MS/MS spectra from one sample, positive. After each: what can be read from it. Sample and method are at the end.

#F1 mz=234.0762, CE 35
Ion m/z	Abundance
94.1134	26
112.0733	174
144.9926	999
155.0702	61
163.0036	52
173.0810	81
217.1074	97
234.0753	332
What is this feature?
[M+Na]+ of C7H17NO4S; best candidate, uncertain: C[N+](C)(CCO)CCCS(=O)(=O)[O-]. Retention time: 877 s.
Possible structures for C7H17NO4S [M+Na]+ (probability): C[N+](C)(CCO)CCCS(=O)(=O)[O-] (59%); none of these (41%)
Assigned peaks: 112.0733: C4H11NNaO+; 144.9926: C3H6NaO3S+ (loss of C4H11NO); 163.0036: C3H8NaO4S+ (loss of C4H9N); 234.0753: C7H17NNaO4S+ (precursor)

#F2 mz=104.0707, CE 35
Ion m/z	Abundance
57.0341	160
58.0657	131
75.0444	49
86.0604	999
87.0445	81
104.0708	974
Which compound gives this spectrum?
[M+H]+ of C4H9NO2; best candidate, uncertain: 3-aminoisobutanoic acid, CC(CN)C(=O)O. Retention time: 881 s.
Possible structures for C4H9NO2 [M+H]+ (probability): 3-aminoisobutanoic acid, CC(CN)C(=O)O (62%); none of these (38%)
Assigned peaks: 57.0341: C3H5O+ (loss of CH5NO); 58.0657: C3H8N+ (loss of CH2O2); 75.0444: C3H7O2+ (loss of CH3N); 86.0604: C4H8NO+ (loss of H2O); 87.0445: C4H7O2+ (loss of NH3); 104.0708: C4H10NO2+ (precursor)

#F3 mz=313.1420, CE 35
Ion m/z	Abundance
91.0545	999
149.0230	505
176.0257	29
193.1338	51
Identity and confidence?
[M+H]+ of C19H20O4; probably Benzyl butyl phthalate, CCCCOC(=O)c1ccccc1C(=O)OCc1ccccc1 or a near isomer. Likely class: Benzene and substituted derivatives. Retention time: 881 s.
Possible structures for C19H20O4 [M+H]+ (probability): Benzyl butyl phthalate, CCCCOC(=O)c1ccccc1C(=O)OCc1ccccc1 (86%); none of these (14%)
Assigned peaks: 91.0545: C7H7+; 149.0230: C8H5O3+

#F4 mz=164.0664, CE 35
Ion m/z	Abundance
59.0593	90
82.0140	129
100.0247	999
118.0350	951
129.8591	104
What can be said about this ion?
Reads as magnesium adduct ion (MgC6H10N3O+). Retention time: 884 s.

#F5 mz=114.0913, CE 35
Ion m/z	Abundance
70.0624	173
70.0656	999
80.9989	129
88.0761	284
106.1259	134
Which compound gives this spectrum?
The ion is C6H12NO+. Retention time: 888 s.
Possible structures for C6H13NO2 [M+H-H2O]+ (probability): 4-(2-Hydroxyethyl)morpholine, OCCN1CCOCC1 (26%); none of these (74%)
Assigned peaks: 70.0656: C4H8N+ (loss of C2H4O); 88.0761: C4H10NO+ (loss of C2H2)

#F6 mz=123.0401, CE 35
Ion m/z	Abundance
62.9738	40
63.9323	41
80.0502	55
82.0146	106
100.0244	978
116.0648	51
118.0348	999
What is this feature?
Reads as magnesium adduct ion (MgC4H7N2O+). Retention time: 888 s.

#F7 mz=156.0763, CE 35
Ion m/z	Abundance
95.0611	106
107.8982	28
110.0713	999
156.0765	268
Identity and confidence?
C6H10N3O2+; most likely C6H9N3O2 as [M+H]+. No structure assigned. Retention time: 891 s.
Possible structures for C6H9N3O2 [M+H]+ (probability): histidine, NC(Cc1c[nH]cn1)C(=O)O (34%); 3-Imidazolyl-alanine, NC(Cc1ncc[nH]1)C(=O)O (7%); Cc1ncc(N)n1CC(=O)O (in silico) (4%); none of these (55%)
Assigned peaks: 95.0611: C5H7N2+ (loss of CH3NO2); 110.0713: C5H8N3+ (loss of CH2O2); 156.0765: C6H10N3O2+ (precursor)

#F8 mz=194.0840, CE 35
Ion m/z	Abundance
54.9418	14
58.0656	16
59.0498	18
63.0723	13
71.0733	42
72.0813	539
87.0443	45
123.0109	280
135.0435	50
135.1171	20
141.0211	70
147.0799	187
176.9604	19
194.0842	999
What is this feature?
Tentative composition C7H16NO3S+. Retention time: 895 s.
Assigned peaks: 72.0813: C4H10N+; 87.0443: C4H7O2+; 123.0109: C3H7O3S+ (loss of C4H9N); 194.0842: C7H16NO3S+ (precursor)

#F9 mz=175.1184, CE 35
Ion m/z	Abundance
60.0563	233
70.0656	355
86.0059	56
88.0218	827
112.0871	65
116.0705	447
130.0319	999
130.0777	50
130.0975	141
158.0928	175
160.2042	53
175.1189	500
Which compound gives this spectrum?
[M+H]+ of C6H14N4O2, probably Arginine, NC(N)=NCCCC(N)C(=O)O. Retention time: 898 s.

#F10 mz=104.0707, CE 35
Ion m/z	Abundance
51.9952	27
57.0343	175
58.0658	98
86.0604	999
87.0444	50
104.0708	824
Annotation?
[M+H]+ of C4H9NO2; best candidate, uncertain: 3-aminoisobutanoic acid, CC(CN)C(=O)O. Retention time: 902 s.
Possible structures for C4H9NO2 [M+H]+ (probability): 3-aminoisobutanoic acid, CC(CN)C(=O)O (62%); none of these (38%)
Assigned peaks: 57.0343: C3H5O+ (loss of CH5NO); 58.0658: C3H8N+ (loss of CH2O2); 86.0604: C4H8NO+ (loss of H2O); 87.0444: C4H7O2+ (loss of NH3); 104.0708: C4H10NO2+ (precursor)

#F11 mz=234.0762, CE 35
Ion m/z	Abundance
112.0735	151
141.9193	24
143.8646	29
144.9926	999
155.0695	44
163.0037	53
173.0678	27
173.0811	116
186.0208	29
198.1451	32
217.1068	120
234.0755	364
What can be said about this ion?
[M+Na]+ of C7H17NO4S; best candidate, uncertain: C[N+](C)(CCO)CCCS(=O)(=O)[O-]. Likely class: Organic sulfonic acids and derivatives. Retention time: 905 s.
Possible structures for C7H17NO4S [M+Na]+ (probability): C[N+](C)(CCO)CCCS(=O)(=O)[O-] (58%); none of these (42%)
Assigned peaks: 112.0735: C4H11NNaO+; 144.9926: C3H6NaO3S+ (loss of C4H11NO); 163.0037: C3H8NaO4S+ (loss of C4H9N); 234.0755: C7H17NNaO4S+ (precursor)

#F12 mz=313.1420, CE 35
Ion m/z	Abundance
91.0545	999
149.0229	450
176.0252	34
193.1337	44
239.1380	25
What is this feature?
[M+H]+ of C19H20O4; probably Benzyl butyl phthalate, CCCCOC(=O)c1ccccc1C(=O)OCc1ccccc1 or a near isomer. Likely class: Benzene and substituted derivatives. Retention time: 906 s.
Possible structures for C19H20O4 [M+H]+ (probability): Benzyl butyl phthalate, CCCCOC(=O)c1ccccc1C(=O)OCc1ccccc1 (86%); none of these (14%)
Assigned peaks: 91.0545: C7H7+; 149.0229: C8H5O3+

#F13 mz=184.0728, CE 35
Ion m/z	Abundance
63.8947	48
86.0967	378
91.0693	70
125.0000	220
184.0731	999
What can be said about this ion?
The ion is C5H15NO4P+. This scan alone may not settle the call. Retention time: 909 s.
Assigned peaks: 86.0967: C5H12N+ (loss of H3PO4); 125.0000: C2H6O4P+ (loss of C3H9N); 184.0731: C5H15NO4P+ (precursor)

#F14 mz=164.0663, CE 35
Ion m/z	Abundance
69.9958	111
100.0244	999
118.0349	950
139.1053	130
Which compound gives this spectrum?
Reads as magnesium adduct ion (MgC6H10N3O+). This scan alone may not settle the call. Retention time: 909 s.

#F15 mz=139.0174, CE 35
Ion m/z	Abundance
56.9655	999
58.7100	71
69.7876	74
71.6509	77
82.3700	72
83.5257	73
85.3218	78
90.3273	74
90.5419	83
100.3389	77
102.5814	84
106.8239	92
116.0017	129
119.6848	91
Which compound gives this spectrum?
Reads as calcium adduct ion (CaC4H7N2O+). This scan alone may not settle the call. Retention time: 909 s.

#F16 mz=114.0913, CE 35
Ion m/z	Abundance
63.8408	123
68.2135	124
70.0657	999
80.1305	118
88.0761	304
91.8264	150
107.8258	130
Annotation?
C6H12NO+; most likely C6H11NO as [M+H]+. No structure assigned. Retention time: 912 s.
Possible structures for C6H13NO2 [M+H-H2O]+ (probability): 4-(2-Hydroxyethyl)morpholine, OCCN1CCOCC1 (16%); none of these (84%)
Assigned peaks: 70.0657: C4H8N+ (loss of C2H4O); 88.0761: C4H10NO+ (loss of C2H2)

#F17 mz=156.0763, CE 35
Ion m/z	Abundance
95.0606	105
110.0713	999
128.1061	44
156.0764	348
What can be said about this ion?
C6H10N3O2+; most likely C6H9N3O2 as [M+H]+. No structure assigned. Retention time: 916 s.
Possible structures for C6H9N3O2 [M+H]+ (probability): histidine, NC(Cc1c[nH]cn1)C(=O)O (33%); 3-Imidazolyl-alanine, NC(Cc1ncc[nH]1)C(=O)O (7%); Cc1ncc(N)n1CC(=O)O (in silico) (4%); none of these (56%)
Assigned peaks: 95.0606: C5H7N2+ (loss of CH3NO2); 110.0713: C5H8N3+ (loss of CH2O2); 156.0764: C6H10N3O2+ (precursor)

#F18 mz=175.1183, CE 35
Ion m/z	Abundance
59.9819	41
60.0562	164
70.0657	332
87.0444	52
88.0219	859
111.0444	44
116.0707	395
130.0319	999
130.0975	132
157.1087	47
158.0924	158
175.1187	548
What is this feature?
[M+H]+ of C6H14N4O2, probably Arginine, NC(N)=NCCCC(N)C(=O)O. Much of the strong signal is not assigned to this ion. The spectrum may be mixed. Retention time: 919 s.

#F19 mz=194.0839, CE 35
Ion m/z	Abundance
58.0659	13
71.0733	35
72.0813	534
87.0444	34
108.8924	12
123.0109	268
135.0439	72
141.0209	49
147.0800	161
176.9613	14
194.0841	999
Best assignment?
Tentative composition C7H16NO3S+. Retention time: 920 s.
Assigned peaks: 72.0813: C4H10N+; 87.0444: C4H7O2+; 123.0109: C3H7O3S+ (loss of C4H9N); 194.0841: C7H16NO3S+ (precursor)

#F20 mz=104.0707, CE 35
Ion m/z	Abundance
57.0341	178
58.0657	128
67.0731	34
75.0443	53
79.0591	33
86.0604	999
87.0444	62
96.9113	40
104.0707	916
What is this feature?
[M+H]+ of C4H9NO2; best candidate, uncertain: 3-aminoisobutanoic acid, CC(CN)C(=O)O. Retention time: 927 s.
Possible structures for C4H9NO2 [M+H]+ (probability): 3-aminoisobutanoic acid, CC(CN)C(=O)O (62%); none of these (38%)
Assigned peaks: 57.0341: C3H5O+ (loss of CH5NO); 58.0657: C3H8N+ (loss of CH2O2); 75.0443: C3H7O2+ (loss of CH3N); 86.0604: C4H8NO+ (loss of H2O); 87.0444: C4H7O2+ (loss of NH3); 104.0707: C4H10NO2+ (precursor)

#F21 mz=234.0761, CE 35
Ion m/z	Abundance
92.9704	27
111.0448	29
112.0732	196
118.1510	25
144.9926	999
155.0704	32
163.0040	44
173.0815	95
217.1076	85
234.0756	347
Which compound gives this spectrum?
[M+Na]+ of C7H17NO4S; best candidate, uncertain: C[N+](C)(CCO)CCCS(=O)(=O)[O-]. Retention time: 930 s.
Possible structures for C7H17NO4S [M+Na]+ (probability): C[N+](C)(CCO)CCCS(=O)(=O)[O-] (59%); none of these (41%)
Assigned peaks: 112.0732: C4H11NNaO+; 144.9926: C3H6NaO3S+ (loss of C4H11NO); 163.0040: C3H8NaO4S+ (loss of C4H9N); 234.0756: C7H17NNaO4S+ (precursor)

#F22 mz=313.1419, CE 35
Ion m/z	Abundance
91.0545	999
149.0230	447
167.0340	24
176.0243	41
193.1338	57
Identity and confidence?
[M+H]+ of C19H20O4; probably Benzyl butyl phthalate, CCCCOC(=O)c1ccccc1C(=O)OCc1ccccc1 or a near isomer. Retention time: 930 s.
Possible structures for C19H20O4 [M+H]+ (probability): Benzyl butyl phthalate, CCCCOC(=O)c1ccccc1C(=O)OCc1ccccc1 (86%); none of these (14%)
Assigned peaks: 91.0545: C7H7+; 149.0230: C8H5O3+

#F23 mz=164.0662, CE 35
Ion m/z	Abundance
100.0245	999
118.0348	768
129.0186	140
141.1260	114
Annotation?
Reads as magnesium adduct ion (MgC6H10N3O+). This scan alone may not settle the call. Retention time: 933 s.

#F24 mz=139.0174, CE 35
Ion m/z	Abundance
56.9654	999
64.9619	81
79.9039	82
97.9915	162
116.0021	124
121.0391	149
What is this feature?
Reads as calcium adduct ion (CaC4H7N2O+). Retention time: 934 s.

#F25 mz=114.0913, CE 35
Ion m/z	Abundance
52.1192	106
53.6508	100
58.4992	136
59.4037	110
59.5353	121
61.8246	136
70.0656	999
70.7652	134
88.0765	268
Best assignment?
C6H12NO+; most likely C6H11NO as [M+H]+. No structure assigned. Retention time: 937 s.
Possible structures for C6H13NO2 [M+H-H2O]+ (probability): 4-(2-Hydroxyethyl)morpholine, OCCN1CCOCC1 (16%); none of these (84%)
Assigned peaks: 70.0656: C4H8N+ (loss of C2H4O); 88.0765: C4H10NO+ (loss of C2H2)

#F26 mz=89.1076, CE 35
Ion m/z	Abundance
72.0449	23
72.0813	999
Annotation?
[M+H]+ of C4H12N2, probably Putrescine, NCCCCN. Likely class: Organonitrogen compounds. Retention time: 937 s.
Possible structures for C4H12N2 [M+H]+ (probability): Putrescine, NCCCCN (90%); none of these (10%)
Assigned peaks: 72.0813: C4H10N+ (loss of NH3)

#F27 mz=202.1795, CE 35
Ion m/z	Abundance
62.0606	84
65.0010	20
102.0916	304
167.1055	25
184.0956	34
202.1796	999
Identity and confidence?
[M+H]+ of C11H23NO2, probably 4-Hydroxy-1-(2-hydroxyethyl)-2,2,6,6-tetramethylpiperidine, CC1(C)CC(O)CC(C)(C)N1CCO. Retention time: 937 s.
Possible structures for C11H23NO2 [M+H]+ (probability): 4-Hydroxy-1-(2-hydroxyethyl)-2,2,6,6-tetramethylpiperidine, CC1(C)CC(O)CC(C)(C)N1CCO (77%); none of these (23%)
Assigned peaks: 62.0606: C2H8NO+; 102.0916: C5H12NO+; 202.1796: C11H24NO2+ (precursor)

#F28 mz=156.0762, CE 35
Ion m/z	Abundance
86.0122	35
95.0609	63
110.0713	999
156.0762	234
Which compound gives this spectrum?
C6H10N3O2+; most likely C6H9N3O2 as [M+H]+. No structure assigned. Retention time: 940 s.
Possible structures for C6H9N3O2 [M+H]+ (probability): histidine, NC(Cc1c[nH]cn1)C(=O)O (32%); 3-(1-Pyrazolyl)-alanine, NC(Cn1cccn1)C(=O)O (4%); Cc1ncc(N)n1CC(=O)O (in silico) (3%); none of these (61%)
Assigned peaks: 95.0609: C5H7N2+ (loss of CH3NO2); 110.0713: C5H8N3+ (loss of CH2O2); 156.0762: C6H10N3O2+ (precursor)

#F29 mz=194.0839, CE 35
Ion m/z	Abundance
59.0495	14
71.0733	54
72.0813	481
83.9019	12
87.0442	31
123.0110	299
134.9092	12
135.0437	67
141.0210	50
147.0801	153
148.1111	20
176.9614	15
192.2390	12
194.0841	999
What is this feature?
Tentative composition C7H16NO3S+. Retention time: 944 s.
Assigned peaks: 72.0813: C4H10N+; 87.0442: C4H7O2+; 123.0110: C3H7O3S+ (loss of C4H9N); 194.0841: C7H16NO3S+ (precursor)

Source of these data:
Organism or sample type: Mus musculus
Acquired on: Thermo Q Exactive Orbitrap
Preparation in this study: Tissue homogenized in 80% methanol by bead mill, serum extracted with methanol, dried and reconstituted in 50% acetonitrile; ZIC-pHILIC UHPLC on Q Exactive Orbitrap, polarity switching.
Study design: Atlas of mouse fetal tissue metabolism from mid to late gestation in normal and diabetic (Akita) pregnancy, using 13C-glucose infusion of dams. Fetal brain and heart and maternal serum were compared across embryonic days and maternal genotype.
Time: embryonic day 12
Material: fetal brain
Health: normal pregnancy (euglycemic)
Genotype: wild type dam
Treatment: 13C-glucose infusion of dam for 3 hours
Study: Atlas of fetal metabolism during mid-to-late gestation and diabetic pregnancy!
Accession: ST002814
